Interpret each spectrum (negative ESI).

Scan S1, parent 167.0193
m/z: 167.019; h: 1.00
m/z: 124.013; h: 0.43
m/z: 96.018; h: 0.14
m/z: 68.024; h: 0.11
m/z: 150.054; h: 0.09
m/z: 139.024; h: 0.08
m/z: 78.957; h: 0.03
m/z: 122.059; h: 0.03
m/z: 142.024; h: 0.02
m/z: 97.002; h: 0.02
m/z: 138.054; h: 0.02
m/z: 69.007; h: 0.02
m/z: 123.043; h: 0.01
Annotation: Tentative composition C5H3N4O3-. tR 2.5 min. Collision energy 30.

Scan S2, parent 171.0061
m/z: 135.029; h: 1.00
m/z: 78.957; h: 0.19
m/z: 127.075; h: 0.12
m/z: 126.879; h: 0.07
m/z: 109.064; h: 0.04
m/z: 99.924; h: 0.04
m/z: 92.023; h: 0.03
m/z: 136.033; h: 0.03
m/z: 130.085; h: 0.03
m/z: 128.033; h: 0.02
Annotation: Precursor loses HCl to 135.029. Tentative formulas, best first: C4H8ClO5- (score 0.12, explains 31%). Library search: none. tR 2.6 min. Collision energy 30.

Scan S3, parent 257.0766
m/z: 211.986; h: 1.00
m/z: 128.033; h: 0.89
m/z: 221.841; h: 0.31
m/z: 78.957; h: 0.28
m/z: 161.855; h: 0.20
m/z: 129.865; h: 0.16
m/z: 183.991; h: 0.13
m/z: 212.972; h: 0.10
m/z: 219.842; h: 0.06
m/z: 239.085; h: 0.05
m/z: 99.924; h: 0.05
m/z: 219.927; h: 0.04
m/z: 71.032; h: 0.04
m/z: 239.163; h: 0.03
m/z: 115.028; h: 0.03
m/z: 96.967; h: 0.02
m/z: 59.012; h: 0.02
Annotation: Composition C10H13N2O6-; not identified further. Another ion of the same compound would help confirm this. Much of the strong signal is not assigned to this ion. tR 2.6 min. Collision energy 30.

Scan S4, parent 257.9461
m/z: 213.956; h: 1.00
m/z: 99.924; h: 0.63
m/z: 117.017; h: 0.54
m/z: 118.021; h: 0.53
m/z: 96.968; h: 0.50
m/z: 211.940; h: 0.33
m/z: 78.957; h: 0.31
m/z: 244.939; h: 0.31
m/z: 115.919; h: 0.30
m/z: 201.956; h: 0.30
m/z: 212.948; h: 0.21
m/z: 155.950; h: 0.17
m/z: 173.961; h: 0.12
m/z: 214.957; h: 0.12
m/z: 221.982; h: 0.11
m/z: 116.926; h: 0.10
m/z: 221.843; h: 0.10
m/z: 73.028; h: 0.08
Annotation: Likely inorganic or metal-containing ion. (p = 0.65). tR 2.9 min. Collision energy 30.

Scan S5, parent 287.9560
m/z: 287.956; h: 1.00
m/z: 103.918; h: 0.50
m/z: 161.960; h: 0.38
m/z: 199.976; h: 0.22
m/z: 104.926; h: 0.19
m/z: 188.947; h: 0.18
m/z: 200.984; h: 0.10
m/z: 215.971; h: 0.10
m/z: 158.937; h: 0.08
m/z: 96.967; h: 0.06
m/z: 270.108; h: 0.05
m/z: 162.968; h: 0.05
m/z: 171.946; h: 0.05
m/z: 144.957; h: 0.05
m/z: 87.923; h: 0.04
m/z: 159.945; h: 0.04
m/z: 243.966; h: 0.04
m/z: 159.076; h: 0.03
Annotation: Likely inorganic or metal-containing ion. (p = 0.80). tR 3.0 min. Collision energy 30.

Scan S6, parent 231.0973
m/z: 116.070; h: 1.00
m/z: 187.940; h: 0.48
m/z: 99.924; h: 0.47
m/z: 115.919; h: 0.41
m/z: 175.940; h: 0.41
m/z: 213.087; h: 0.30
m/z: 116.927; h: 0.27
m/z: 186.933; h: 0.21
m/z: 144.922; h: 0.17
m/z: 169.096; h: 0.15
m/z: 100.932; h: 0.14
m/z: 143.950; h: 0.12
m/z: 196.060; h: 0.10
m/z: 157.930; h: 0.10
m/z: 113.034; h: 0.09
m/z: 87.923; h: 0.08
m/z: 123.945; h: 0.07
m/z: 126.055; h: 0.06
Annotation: Composition C9H15N2O5-; not identified further. Much of the strong signal is not assigned to this ion. tR 3.2 min. Collision energy 30.

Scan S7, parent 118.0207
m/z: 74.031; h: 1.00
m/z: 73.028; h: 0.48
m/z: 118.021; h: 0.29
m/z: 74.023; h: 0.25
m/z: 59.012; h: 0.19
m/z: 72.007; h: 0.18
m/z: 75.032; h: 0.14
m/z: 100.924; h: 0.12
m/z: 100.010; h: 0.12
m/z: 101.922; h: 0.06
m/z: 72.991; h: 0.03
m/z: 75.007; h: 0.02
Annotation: Precursor loses H2O to 100.010, CO2 to 74.031. Formula: undetermined. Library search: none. tR 3.2 min. Collision energy 30.

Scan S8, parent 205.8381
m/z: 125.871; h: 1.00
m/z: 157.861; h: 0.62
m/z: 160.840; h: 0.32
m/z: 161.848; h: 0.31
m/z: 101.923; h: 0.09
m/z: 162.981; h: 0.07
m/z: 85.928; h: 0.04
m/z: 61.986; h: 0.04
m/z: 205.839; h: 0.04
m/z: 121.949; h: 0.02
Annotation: Likely inorganic or metal-containing ion. (p = 0.80). tR 3.6 min. Collision energy 30.

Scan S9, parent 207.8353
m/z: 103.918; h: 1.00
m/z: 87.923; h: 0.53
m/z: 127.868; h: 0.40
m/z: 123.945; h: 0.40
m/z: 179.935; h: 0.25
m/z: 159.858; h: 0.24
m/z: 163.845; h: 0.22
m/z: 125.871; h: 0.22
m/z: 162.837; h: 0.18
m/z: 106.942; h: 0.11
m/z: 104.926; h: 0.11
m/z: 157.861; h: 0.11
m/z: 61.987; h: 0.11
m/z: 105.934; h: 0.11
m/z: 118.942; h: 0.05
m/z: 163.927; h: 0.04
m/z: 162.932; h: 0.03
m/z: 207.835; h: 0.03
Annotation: Likely inorganic or metal-containing ion. (p = 0.80) The spectrum may be mixed. tR 3.7 min. Collision energy 30.

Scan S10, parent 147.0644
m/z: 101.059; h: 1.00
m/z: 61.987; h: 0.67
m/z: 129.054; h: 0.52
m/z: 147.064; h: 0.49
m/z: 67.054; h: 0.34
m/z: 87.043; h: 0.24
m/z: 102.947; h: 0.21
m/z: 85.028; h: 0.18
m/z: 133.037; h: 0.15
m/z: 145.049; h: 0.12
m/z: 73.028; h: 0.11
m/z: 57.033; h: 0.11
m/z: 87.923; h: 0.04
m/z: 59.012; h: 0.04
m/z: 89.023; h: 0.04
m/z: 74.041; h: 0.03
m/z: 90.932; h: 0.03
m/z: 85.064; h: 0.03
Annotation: Precursor loses H2O to 129.054, CH2O2 to 101.059, C2H4O2 to 87.043. Formula: undetermined. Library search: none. tR 3.8 min. Collision energy 30.

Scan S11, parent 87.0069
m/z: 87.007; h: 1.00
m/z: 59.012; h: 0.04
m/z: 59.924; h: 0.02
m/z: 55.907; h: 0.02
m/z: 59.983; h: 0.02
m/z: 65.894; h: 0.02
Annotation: Likely inorganic or metal-containing ion. (p = 0.65). tR 4.1 min. Collision energy 30.

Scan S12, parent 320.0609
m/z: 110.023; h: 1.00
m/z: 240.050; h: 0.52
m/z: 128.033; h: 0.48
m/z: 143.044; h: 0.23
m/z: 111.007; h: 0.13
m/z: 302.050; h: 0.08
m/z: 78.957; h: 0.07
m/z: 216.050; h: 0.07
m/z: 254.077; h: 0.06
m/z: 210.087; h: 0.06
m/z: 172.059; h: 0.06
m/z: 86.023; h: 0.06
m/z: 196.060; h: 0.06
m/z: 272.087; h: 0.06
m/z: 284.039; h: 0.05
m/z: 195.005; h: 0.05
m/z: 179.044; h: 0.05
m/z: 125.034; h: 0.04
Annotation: Composition C11H14NO10-; not identified further. A better scan would help confirm this. tR 4.1 min. Collision energy 30.

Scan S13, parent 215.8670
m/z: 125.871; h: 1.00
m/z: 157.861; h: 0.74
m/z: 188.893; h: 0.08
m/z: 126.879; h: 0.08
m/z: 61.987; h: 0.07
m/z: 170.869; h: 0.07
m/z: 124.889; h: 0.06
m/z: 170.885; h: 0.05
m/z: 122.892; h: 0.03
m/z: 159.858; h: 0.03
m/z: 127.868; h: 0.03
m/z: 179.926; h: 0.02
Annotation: Likely inorganic or metal-containing ion. (p = 0.80). tR 4.2 min. Collision energy 30.

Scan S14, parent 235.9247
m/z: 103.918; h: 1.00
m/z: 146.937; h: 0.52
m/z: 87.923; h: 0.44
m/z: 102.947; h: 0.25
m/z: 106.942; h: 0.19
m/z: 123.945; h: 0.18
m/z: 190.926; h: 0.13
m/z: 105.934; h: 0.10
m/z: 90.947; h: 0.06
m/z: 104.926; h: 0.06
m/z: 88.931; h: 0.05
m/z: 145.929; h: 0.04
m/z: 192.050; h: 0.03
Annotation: Likely inorganic or metal-containing ion. (p = 0.80). tR 4.2 min. Collision energy 30.

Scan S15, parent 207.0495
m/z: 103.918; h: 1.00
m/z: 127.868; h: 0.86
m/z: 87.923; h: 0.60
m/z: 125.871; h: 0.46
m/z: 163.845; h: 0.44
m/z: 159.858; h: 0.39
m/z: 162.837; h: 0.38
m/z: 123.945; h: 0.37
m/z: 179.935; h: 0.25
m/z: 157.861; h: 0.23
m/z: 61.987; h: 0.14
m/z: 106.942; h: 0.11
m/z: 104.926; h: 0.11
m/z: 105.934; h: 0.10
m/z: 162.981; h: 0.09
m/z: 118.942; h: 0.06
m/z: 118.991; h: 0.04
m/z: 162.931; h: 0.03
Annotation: Likely inorganic or metal-containing ion. (p = 0.80) The spectrum may be mixed. tR 4.3 min. Collision energy 30.

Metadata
Organism or sample type: Homo sapiens
Run details: time: 72 h pyruvate deprivation; material: colorectal cancer cells; strain: RKO; genotype: wild type (negative control shRNA); method: negative mode, HSS T3 reversed phase; treatment: nicotinamide 10 mM for 6 h, then pyruvate deprivation
Study: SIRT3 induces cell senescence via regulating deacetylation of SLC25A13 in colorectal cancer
